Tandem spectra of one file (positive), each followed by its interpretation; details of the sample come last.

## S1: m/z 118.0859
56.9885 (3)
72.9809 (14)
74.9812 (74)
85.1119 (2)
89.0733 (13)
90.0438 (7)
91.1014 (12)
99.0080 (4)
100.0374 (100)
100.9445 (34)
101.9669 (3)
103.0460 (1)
Best ion formula, uncertain: C5H12NO2+. A better scan would help confirm this. Some main peaks are unassigned, so the spectrum may be mixed. Elutes at 7.1 min.

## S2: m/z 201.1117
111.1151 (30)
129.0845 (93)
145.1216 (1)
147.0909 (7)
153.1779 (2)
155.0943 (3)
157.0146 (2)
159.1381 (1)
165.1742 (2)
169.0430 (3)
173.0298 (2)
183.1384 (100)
Best ion formula, uncertain: C10H17O4+. A better scan would help confirm this. Some main peaks are unassigned, so the spectrum may be mixed. Elutes at 7.1 min.

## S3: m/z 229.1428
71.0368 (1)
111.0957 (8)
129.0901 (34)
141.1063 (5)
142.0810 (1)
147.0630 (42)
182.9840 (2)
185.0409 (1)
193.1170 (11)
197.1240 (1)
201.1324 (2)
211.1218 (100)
The ion is C12H21O4+. A better scan would help confirm this. Some main peaks are unassigned, so the spectrum may be mixed. Elutes at 7.1 min.

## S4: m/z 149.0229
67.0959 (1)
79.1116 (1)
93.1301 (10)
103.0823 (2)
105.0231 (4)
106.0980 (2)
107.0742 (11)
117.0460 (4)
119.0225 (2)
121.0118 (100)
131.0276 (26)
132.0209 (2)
Best ion formula, uncertain: C8H5O3+. A better scan would help confirm this. Some main peaks are unassigned, so the spectrum may be mixed. Elutes at 7.1 min.

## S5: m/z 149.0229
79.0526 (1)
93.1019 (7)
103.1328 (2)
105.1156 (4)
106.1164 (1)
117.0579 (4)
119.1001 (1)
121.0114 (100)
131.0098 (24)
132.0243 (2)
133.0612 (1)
Best ion formula, uncertain: C8H5O3+. A better scan would help confirm this. Some main peaks are unassigned, so the spectrum may be mixed. Elutes at 7.1 min.

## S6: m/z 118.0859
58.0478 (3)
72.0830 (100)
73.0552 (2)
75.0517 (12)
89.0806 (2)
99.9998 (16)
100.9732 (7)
Best ion formula, uncertain: C5H12NO2+. Elutes at 7.1 min.

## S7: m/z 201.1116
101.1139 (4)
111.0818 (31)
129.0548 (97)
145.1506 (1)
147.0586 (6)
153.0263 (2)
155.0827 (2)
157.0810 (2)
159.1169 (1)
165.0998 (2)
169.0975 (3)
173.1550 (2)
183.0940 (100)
Best ion formula, uncertain: C10H17O4+. A better scan would help confirm this. Elutes at 7.1 min.
Fragment ions: 129.0548 C6H9O3+ loss of C4H8O; 111.0818 C7H11O+ loss of C3H6O3

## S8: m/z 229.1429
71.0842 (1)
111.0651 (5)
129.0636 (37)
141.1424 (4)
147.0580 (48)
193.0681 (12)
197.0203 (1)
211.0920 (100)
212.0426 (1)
The ion is C12H21O4+. A better scan would help confirm this. Some main peaks are unassigned, so the spectrum may be mixed. Elutes at 7.1 min.

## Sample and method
Organism or sample type: Homo sapiens
MS platform: LTQ Orbitrap Velos (Thermo Scientific)
Study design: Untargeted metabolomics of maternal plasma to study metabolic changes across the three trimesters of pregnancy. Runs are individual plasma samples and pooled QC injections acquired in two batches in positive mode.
This injection: material: maternal plasma
Dataset: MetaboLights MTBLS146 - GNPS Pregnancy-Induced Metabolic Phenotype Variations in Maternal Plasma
